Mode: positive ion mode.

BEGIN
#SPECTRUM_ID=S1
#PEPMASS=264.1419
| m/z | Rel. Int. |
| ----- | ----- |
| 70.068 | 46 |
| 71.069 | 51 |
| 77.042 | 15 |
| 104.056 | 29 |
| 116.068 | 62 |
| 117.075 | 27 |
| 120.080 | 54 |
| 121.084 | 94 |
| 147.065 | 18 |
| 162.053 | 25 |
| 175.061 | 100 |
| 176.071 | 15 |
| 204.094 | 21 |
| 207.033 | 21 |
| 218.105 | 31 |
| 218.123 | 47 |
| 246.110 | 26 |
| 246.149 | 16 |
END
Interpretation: Formula: undetermined. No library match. Eluted at 5.0 min.

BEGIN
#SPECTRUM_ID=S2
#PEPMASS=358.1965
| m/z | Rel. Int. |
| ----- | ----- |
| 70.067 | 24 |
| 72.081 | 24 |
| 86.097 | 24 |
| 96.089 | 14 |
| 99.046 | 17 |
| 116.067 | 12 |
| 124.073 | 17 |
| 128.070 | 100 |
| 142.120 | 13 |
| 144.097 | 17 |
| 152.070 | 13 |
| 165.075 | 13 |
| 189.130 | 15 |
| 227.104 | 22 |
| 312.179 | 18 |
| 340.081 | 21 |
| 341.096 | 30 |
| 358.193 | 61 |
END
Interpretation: Low-mass fragments fit 86.097 C5H12N+, 72.081 C4H10N+. Often a marker: 86.097 (leucine or isoleucine immonium); isomers are possible. Formula: undetermined. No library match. Eluted at 5.0 min.

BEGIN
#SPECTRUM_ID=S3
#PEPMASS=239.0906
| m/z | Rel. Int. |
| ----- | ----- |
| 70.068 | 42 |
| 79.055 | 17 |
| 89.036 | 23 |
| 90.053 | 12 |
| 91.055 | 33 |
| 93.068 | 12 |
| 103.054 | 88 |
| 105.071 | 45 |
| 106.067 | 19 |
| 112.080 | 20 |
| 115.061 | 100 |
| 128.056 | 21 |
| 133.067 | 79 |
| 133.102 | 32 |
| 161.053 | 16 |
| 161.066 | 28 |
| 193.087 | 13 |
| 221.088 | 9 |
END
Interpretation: Neutral losses: CH2O2 to 193.087. Low-mass fragments fit 133.102 C10H13+, 105.071 C8H9+, 103.054 C8H7+, 91.055 C7H7+, 79.055 C6H7+. Often a marker: 91.055 (benzyl or tropylium); isomers are possible. Formula: undetermined. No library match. Eluted at 5.0 min.

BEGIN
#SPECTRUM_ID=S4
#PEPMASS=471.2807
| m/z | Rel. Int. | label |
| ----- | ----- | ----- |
| 70.068 | 13 |  |
| 86.095 | 5 |  |
| 144.110 | 1 |  |
| 148.062 | 6 |  |
| 154.082 | 3 |  |
| 177.061 | 1 |  |
| 199.111 | 2 |  |
| 199.181 | 5 | C11H23N2O+ |
| 227.169 | 2 |  |
| 239.161 | 1 |  |
| 245.111 | 100 | C5H17N4O7+ |
| 425.199 | 6 |  |
| 451.176 | 2 |  |
| 453.179 | 3 |  |
END
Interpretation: Ion formula probably C22H39N4O7+. The call may need more than this one scan. Eluted at 5.0 min.

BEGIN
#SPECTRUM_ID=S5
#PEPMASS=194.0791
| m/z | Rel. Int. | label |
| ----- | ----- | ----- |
| 53.042 | 3 |  |
| 56.966 | 11 |  |
| 58.068 | 11 |  |
| 77.038 | 22 | C6H5+ |
| 79.052 | 9 |  |
| 91.053 | 7 | C7H7+ |
| 107.048 | 36 | C7H7O+ |
| 108.080 | 15 | C7H10N+ |
| 116.987 | 15 |  |
| 133.051 | 20 |  |
| 133.064 | 16 |  |
| 134.058 | 16 |  |
| 135.043 | 100 | C8H7O2+ |
| 138.087 | 8 |  |
| 148.069 | 13 |  |
| 148.081 | 24 |  |
| 194.081 | 20 | C10H12NO3+ (precursor) |
END
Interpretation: Ion formula probably C10H12NO3+. The call may need more than this one scan. Eluted at 5.0 min.

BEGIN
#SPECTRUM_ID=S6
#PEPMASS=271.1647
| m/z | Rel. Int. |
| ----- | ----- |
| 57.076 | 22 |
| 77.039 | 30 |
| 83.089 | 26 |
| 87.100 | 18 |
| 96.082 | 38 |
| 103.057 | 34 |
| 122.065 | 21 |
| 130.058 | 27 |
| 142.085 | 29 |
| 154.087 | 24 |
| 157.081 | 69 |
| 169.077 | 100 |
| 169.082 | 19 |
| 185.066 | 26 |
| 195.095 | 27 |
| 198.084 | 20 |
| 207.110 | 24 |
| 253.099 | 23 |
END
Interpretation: Low-mass fragments fit 154.087 C8H12NO2+, 77.039 C6H5+. Formula: undetermined. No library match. Eluted at 5.0 min.

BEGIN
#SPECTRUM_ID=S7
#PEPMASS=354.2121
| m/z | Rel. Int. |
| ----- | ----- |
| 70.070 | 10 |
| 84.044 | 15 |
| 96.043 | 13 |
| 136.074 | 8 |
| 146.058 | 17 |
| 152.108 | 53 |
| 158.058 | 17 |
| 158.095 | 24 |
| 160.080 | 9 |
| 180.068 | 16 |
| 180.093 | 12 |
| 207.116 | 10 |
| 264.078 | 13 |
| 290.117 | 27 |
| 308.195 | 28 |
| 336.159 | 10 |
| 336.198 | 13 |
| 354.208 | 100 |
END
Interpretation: Low-mass fragments fit 152.108 C9H14NO+, 84.044 C4H6NO+. Often a marker: 84.044 (glutamate or glutamine fragment); isomers are possible. Formula: undetermined. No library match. Eluted at 5.0 min.

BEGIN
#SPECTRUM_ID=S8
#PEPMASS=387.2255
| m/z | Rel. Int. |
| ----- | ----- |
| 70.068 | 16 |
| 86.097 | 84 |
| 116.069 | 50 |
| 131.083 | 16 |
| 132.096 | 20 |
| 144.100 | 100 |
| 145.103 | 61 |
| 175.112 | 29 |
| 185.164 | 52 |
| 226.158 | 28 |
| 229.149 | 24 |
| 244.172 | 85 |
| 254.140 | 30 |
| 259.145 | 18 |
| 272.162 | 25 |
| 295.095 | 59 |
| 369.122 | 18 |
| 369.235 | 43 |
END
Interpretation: Low-mass fragments fit 86.097 C5H12N+. Often a marker: 86.097 (leucine or isoleucine immonium); isomers are possible. Formula: undetermined. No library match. Eluted at 5.0 min.

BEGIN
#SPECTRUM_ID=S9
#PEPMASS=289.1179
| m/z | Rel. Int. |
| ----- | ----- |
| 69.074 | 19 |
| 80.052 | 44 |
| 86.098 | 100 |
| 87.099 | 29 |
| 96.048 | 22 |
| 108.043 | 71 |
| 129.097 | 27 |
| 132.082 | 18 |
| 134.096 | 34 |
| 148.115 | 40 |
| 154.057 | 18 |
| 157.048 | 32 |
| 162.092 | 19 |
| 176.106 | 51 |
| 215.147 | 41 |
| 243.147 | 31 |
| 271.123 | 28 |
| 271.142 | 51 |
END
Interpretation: Low-mass fragments fit 132.082 C9H10N+. Formula: undetermined. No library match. Eluted at 5.1 min.

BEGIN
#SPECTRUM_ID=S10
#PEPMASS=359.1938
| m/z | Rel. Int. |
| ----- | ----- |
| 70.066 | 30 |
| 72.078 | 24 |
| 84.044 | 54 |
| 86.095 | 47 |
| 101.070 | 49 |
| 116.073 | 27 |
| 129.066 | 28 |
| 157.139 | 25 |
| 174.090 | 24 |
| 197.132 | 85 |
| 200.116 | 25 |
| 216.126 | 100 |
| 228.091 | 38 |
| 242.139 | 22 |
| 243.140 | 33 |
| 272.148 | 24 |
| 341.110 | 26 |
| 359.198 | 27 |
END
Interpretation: Low-mass fragments fit 129.066 C5H9N2O2+, 101.070 C4H9N2O+, 86.095 C5H12N+, 84.044 C4H6NO+, 70.066 C4H8N+. Often a marker: 86.095 (leucine or isoleucine immonium), 84.044 (glutamate or glutamine fragment), 70.066 (proline immonium); isomers are possible. Formula candidates: C20H27N2O4+ 0.08. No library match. Eluted at 5.1 min.

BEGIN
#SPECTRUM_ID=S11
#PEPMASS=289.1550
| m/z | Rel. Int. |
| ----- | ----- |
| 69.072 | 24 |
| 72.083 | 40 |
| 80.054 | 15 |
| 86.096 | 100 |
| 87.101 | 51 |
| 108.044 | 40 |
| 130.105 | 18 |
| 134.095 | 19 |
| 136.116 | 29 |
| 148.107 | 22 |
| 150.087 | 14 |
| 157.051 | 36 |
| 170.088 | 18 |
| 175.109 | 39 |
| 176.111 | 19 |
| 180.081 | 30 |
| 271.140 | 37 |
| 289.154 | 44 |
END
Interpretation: Low-mass fragments fit 86.096 C5H12N+. Often a marker: 86.096 (leucine or isoleucine immonium); isomers are possible. Formula: undetermined. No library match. Eluted at 5.1 min.

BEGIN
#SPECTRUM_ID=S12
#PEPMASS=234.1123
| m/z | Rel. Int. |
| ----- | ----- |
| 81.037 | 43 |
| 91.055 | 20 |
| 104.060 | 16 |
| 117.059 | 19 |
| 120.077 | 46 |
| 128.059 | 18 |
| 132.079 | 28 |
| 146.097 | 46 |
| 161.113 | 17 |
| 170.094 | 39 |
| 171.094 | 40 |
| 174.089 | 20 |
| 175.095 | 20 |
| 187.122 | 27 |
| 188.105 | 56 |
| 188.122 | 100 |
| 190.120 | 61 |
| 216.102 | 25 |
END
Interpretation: Likely formula C13H15NO3 ([M+H]+, ion C13H16NO3+). Eluted at 5.1 min.

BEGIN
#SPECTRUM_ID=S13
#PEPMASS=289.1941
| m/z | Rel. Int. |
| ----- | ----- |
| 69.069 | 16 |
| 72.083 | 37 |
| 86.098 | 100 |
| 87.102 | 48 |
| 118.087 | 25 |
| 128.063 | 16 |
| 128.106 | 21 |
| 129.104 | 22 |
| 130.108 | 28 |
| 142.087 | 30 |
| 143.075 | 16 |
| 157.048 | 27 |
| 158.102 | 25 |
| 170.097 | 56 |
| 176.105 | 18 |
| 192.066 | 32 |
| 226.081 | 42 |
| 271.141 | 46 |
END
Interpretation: Low-mass fragments fit 142.087 C7H12NO2+, 118.087 C5H12NO2+, 69.069 C5H9+. Formula: undetermined. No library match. Eluted at 5.1 min.

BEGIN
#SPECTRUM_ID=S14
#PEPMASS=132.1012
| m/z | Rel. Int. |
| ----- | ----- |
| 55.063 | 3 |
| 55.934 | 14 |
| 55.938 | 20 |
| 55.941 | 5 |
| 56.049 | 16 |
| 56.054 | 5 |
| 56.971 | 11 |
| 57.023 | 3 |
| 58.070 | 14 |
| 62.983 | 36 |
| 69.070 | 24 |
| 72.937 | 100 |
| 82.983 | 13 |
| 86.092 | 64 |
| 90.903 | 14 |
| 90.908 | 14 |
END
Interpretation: Composition C6H14NO2+; not identified further. May be an in-source fragment. Much of the strong signal is not assigned to this ion. Eluted at 5.1 min.

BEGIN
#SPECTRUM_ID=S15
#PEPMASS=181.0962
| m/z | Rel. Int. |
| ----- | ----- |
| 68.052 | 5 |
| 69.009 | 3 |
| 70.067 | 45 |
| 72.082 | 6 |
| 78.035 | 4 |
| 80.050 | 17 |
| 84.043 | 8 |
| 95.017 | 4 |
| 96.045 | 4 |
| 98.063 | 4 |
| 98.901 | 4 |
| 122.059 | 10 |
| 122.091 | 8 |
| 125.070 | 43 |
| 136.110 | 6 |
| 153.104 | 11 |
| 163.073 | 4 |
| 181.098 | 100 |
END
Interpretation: Composition C9H13N2O2+; not identified further. A better scan would help confirm this. Eluted at 5.1 min.

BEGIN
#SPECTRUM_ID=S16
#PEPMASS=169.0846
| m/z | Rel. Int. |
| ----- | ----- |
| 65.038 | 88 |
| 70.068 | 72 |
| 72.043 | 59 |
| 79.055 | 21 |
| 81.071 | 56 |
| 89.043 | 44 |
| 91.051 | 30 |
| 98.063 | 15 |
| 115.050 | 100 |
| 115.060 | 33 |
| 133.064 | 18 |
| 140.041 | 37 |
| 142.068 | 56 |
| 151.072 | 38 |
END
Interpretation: Neutral losses: 2 H2O to 133.064. Low-mass fragments fit 115.050 C4H7N2O2+, 79.055 C6H7+, 65.038 C5H5+. Formula: undetermined. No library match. Eluted at 5.1 min.

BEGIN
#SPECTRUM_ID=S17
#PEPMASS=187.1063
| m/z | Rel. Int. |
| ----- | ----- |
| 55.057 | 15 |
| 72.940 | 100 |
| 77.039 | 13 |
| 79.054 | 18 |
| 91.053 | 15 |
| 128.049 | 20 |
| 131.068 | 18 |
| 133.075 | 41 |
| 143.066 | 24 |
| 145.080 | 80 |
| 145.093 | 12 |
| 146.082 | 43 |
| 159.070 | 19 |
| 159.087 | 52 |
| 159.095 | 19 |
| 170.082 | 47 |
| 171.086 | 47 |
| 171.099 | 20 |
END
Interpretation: Ion formula probably C8H15N2O3+. May be an in-source fragment. Eluted at 5.1 min.

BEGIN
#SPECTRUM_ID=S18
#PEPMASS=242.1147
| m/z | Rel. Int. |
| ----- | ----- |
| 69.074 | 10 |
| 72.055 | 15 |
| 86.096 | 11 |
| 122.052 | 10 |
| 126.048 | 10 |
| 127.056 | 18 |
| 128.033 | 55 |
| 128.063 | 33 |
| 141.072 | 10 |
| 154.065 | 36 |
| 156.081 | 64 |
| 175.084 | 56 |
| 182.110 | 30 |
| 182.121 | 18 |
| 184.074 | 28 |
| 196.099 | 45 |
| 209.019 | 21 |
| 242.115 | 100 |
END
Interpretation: Low-mass fragments fit 86.096 C5H12N+, 72.055 C2H6N3+. Formula: undetermined. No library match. Eluted at 5.2 min.

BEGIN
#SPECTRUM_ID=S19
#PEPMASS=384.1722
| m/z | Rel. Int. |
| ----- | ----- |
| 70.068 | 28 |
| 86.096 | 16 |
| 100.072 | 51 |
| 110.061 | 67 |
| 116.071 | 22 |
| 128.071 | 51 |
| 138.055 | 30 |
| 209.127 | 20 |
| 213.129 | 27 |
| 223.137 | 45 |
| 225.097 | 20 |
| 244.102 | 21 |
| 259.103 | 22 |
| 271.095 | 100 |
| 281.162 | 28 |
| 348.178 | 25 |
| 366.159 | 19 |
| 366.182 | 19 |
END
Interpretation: Low-mass fragments fit 116.071 C5H10NO2+, 110.061 C6H8NO+, 86.096 C5H12N+. Often a marker: 86.096 (leucine or isoleucine immonium); isomers are possible. Formula: undetermined. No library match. Eluted at 5.2 min.

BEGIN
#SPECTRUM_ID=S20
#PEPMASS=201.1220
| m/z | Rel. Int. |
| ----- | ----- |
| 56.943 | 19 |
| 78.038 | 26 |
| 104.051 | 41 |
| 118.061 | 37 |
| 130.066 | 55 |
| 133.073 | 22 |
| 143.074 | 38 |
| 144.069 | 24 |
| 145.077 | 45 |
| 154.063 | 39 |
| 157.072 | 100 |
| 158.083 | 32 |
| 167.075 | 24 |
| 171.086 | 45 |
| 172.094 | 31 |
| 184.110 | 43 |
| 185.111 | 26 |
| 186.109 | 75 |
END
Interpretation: Formula: undetermined. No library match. Eluted at 5.2 min.

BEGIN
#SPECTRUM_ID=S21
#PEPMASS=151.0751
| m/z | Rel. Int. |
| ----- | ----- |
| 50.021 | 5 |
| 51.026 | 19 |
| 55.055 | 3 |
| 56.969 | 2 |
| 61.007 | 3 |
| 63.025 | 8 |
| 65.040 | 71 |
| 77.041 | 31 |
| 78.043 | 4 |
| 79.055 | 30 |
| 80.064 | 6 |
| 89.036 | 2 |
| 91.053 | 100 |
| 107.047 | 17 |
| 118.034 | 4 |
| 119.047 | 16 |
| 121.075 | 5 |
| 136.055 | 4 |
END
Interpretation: Composition C9H11O2+; not identified further. Eluted at 5.2 min.

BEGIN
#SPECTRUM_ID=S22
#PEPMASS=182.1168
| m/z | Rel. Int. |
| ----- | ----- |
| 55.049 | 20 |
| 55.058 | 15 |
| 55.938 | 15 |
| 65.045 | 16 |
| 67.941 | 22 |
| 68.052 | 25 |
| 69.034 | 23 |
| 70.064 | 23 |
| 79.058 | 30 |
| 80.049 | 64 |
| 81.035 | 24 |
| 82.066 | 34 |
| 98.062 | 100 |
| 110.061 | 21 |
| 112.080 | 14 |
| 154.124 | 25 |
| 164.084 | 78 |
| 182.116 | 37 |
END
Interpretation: Likely formula C10H15NO2 ([M+H]+, ion C10H16NO2+). Eluted at 5.2 min.

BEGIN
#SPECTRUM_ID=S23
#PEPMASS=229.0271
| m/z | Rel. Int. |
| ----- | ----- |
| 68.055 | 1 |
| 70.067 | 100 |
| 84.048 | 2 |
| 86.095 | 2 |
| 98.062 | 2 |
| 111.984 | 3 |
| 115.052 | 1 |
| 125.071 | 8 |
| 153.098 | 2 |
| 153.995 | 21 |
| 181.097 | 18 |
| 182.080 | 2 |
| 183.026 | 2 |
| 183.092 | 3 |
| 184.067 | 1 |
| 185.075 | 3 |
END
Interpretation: Ion formula probably C8H9N2O4S+. The call may need more than this one scan. Much of the strong signal is not assigned to this ion. Eluted at 5.2 min.

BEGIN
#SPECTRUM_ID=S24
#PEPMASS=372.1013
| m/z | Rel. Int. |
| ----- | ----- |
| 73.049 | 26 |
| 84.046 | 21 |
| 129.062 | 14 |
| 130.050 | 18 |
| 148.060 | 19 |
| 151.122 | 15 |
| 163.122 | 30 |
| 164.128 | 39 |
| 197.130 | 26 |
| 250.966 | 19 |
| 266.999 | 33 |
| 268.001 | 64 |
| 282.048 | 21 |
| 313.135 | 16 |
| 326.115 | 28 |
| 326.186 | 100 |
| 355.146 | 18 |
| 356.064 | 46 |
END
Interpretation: Low-mass fragments fit 164.128 C7H18NO3+, 130.050 C5H8NO3+. Formula: undetermined. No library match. Eluted at 5.2 min.

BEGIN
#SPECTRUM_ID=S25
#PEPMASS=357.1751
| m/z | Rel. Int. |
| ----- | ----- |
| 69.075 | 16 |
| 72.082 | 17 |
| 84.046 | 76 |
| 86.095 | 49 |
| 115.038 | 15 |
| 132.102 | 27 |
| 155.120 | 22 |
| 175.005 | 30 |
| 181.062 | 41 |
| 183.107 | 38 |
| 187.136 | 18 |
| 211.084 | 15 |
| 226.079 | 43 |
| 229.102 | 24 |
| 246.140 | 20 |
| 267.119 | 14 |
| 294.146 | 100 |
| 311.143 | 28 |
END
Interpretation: Ion formula probably C15H25N4O6+. Eluted at 5.2 min.

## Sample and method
Source given for the study: vinegar
Mass spectrometer: Agilent 5977B,  TripleTOF5600
Material: commercial vinegar
Project: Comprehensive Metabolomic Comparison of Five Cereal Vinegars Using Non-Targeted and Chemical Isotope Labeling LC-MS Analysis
Tags: GC-MS, LC-MS
Repository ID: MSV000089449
